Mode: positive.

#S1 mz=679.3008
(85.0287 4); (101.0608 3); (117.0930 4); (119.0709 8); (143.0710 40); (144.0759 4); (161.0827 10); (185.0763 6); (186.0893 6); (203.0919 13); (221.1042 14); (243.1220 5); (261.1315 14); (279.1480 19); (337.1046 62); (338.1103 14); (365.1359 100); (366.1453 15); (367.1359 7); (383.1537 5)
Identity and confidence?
By mass alone: 143.0710 C7H11O3+, 119.0709 C5H11O3+. Elutes at 1.9 min.

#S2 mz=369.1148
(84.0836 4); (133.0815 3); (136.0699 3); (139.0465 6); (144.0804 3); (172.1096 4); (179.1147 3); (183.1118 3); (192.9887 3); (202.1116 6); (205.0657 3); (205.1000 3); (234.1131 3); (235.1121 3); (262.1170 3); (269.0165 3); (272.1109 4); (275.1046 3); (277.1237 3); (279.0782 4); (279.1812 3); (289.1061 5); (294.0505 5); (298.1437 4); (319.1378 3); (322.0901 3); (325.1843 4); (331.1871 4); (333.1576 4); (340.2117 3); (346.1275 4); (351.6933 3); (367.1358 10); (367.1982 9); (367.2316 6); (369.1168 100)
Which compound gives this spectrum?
Ion formula probably C15H22NaO9+. Another ion of the same compound would help confirm this. Elutes at 1.9 min.

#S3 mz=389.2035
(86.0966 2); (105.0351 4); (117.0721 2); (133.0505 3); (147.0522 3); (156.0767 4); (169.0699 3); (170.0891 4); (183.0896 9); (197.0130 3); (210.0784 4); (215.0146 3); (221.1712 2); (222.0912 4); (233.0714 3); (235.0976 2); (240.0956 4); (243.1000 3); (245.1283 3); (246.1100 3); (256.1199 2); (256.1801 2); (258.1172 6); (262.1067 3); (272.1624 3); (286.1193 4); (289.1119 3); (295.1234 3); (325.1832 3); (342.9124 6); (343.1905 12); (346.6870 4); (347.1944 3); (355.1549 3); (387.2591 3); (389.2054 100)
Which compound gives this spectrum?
By mass alone: 156.0767 C6H10N3O2+, 86.0966 C5H12N+. Possible markers: 86.0966 (leucine or isoleucine immonium). Elutes at 1.9 min.

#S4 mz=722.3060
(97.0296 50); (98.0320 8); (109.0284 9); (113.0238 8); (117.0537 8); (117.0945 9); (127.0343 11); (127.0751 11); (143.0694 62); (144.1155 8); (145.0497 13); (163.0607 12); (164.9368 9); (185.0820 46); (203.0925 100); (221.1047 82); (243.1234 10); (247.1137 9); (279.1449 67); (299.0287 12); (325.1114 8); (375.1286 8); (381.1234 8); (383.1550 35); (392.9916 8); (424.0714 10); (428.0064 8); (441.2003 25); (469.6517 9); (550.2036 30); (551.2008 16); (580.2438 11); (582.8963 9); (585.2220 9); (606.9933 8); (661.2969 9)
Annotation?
By mass alone: 113.0238 C5H5O3+, 109.0284 C6H5O2+. Elutes at 1.9 min.

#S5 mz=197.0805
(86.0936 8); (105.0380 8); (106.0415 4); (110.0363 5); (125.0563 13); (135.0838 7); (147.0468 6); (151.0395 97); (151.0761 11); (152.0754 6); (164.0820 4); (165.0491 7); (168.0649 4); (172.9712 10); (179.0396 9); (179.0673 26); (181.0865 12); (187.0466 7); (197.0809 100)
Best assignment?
C10H13O4+; most likely C10H12O4 as [M+H]+. No structure assigned. This scan alone may not settle the call. Confidence 0.82. Elutes at 1.9 min.
Annotated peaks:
151.0395 C8H7O3+
151.0761 C9H11O2+
197.0809 precursor

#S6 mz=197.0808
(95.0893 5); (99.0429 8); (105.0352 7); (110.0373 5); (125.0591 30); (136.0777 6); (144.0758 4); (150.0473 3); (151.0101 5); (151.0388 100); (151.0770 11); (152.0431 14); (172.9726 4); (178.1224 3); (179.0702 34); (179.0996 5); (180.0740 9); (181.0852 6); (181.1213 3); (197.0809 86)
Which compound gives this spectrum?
C10H13O4+; most likely C10H12O4 as [M+H]+. No structure assigned. Class: Organooxygen compounds. This scan alone may not settle the call. Confidence 0.93. Elutes at 1.9 min.
Candidates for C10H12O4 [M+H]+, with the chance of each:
beta-Hydroxypropiovanillone, COc1cc(C(=O)CCO)ccc1O: 0.11
something else: 0.89
Annotated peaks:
125.0591 C7H9O2+
151.0388 C8H7O3+
179.0702 C10H11O3+
197.0809 precursor

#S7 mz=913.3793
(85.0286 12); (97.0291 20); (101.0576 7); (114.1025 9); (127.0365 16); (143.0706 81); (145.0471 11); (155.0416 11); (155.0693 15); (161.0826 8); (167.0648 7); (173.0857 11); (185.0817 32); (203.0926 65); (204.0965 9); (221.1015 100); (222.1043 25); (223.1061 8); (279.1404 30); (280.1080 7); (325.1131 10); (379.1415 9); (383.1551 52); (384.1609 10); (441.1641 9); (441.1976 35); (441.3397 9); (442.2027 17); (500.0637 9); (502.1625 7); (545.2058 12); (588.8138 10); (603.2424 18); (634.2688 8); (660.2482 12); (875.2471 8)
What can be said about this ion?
By mass alone: 161.0826 C8H9N4+, 143.0706 C7H11O3+, 114.1025 C5H12N3+, 97.0291 C5H5O2+, 85.0286 C4H5O2+. Elutes at 2.0 min.

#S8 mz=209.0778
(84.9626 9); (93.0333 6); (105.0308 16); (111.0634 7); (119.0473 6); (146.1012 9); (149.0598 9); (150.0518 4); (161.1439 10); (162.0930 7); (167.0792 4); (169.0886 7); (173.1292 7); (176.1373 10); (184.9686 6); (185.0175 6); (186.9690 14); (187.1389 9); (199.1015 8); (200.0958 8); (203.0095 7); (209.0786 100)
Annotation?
Ion formula probably C9H14NaO4+. This scan alone may not settle the call. Elutes at 2.0 min.

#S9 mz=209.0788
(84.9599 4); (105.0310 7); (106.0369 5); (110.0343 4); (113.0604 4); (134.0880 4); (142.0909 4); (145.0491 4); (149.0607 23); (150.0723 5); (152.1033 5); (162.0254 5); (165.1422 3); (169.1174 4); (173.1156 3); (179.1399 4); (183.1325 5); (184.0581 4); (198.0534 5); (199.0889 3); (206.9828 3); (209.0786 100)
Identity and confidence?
Ion formula probably C9H14NaO4+. Elutes at 2.0 min.

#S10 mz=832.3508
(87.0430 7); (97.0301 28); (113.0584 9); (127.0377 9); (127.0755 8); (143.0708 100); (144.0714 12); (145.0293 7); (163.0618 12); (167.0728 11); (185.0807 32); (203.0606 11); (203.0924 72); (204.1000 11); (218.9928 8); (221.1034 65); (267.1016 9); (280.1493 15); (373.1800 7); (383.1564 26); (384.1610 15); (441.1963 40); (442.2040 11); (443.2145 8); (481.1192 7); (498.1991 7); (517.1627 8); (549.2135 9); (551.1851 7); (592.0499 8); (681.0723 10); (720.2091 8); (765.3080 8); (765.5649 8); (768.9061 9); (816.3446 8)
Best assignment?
By mass alone: 143.0708 C7H11O3+, 127.0755 C7H11O2+. Elutes at 2.0 min.

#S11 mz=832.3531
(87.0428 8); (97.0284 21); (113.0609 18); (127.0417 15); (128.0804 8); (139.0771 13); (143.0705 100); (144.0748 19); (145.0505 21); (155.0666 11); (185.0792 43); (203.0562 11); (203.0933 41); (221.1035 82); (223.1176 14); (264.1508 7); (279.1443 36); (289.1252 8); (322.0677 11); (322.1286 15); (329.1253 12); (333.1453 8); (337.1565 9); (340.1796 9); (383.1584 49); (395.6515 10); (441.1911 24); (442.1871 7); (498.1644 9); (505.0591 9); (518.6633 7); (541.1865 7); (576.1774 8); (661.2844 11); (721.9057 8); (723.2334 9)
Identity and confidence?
By mass alone: 143.0705 C7H11O3+, 97.0284 C5H5O2+. Elutes at 2.0 min.

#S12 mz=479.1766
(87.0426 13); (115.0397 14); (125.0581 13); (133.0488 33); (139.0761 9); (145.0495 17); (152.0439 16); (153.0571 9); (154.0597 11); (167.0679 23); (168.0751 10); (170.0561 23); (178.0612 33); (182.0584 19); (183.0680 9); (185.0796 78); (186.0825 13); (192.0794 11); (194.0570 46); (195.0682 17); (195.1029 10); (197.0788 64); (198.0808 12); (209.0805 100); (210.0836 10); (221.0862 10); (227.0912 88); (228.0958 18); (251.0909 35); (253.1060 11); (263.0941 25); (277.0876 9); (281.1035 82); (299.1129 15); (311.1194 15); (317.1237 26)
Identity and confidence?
Likely Kelampayoside A, COc1cc(OC2OC(COC3OCC(O)(CO)C3O)C(O)C(O)C2O)cc(OC)c1OC or a close isomer (C20H30O13, [M+H]+). Elutes at 2.0 min.

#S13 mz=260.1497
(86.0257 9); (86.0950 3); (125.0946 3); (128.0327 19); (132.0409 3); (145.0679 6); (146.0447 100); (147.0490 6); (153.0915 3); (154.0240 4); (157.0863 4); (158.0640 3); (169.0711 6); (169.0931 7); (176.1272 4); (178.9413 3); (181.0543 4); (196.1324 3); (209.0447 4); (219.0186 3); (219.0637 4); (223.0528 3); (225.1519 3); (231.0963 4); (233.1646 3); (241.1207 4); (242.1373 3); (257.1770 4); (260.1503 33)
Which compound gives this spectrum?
Ion formula probably C12H22NO5+. Class: Carboxylic acids and derivatives. Confidence 0.85. Elutes at 2.1 min.
Candidates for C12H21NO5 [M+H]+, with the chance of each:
CC(C)(C)OC(=O)NC1(C=O)COC(C)(C)OC1: 0.15
butyl N-(5-formyl-2,2-dimethyl-1,3-dioxan-5-yl)carbamate, CCCCOC(=O)NC1(C=O)COC(C)(C)OC1: 0.03
something else: 0.82
Annotated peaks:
146.0447 C5H8NO4+
260.1503 precursor

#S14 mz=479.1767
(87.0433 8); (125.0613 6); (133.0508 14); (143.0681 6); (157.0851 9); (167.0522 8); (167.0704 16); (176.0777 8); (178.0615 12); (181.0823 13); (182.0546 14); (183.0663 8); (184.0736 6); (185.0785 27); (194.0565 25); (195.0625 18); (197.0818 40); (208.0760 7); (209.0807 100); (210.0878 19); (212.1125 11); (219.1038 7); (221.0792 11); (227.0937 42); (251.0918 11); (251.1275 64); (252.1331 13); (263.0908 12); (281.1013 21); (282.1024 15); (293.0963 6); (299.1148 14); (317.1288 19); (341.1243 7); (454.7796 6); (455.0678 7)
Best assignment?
The ion is C20H31O13+. This scan alone may not settle the call. Elutes at 2.1 min.

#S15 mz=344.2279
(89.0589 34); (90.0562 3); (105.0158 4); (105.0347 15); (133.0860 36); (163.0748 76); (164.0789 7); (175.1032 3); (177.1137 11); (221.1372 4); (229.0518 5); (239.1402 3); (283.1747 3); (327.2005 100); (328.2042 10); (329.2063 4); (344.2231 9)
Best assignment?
Tentatively heptaethylene glycol, OCCOCCOCCOCCOCCOCCOCCO (C14H30O8, [M+NH4]+). This scan alone may not settle the call. Confidence 0.52. Elutes at 2.1 min.
Candidates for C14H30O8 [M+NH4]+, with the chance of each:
heptaethylene glycol, OCCOCCOCCOCCOCCOCCOCCO: 0.52
something else: 0.48
Annotated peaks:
89.0589 C4H9O2+
133.0860 C6H13O3+
163.0748 C10H11O2+
327.2005 C14H31O8+

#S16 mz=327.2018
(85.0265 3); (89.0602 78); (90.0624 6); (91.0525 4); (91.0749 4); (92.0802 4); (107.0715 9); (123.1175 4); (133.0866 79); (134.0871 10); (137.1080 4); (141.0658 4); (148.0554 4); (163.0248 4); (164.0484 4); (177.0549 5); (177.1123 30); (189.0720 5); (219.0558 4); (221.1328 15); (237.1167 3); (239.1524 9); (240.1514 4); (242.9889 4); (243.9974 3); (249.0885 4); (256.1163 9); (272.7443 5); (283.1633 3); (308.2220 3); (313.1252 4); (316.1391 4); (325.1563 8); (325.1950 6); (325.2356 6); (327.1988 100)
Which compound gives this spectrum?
Candidate ion formulas, none certain: C14H31O8+ (46% of fragment height). Top candidate: [M+H]+ of C14H30O8. Assuming C14H31O8+: fragments: 177.1123 C8H17O4+, 163.0248 C5H7O6+, 133.0866 C6H13O3+, 123.1175 C9H15+, 91.0749 C4H11O2+, 89.0602 C4H9O2+. Elutes at 2.1 min.

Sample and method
Source: Homo sapiens
MS platform: maXis
Preparation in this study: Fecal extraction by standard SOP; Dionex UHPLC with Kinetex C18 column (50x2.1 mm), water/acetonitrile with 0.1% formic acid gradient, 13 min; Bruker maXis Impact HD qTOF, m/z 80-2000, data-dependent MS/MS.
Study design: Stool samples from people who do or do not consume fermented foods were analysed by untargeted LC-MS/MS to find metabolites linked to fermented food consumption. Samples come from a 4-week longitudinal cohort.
Material: feces
Project: Danone fermentation study
Repository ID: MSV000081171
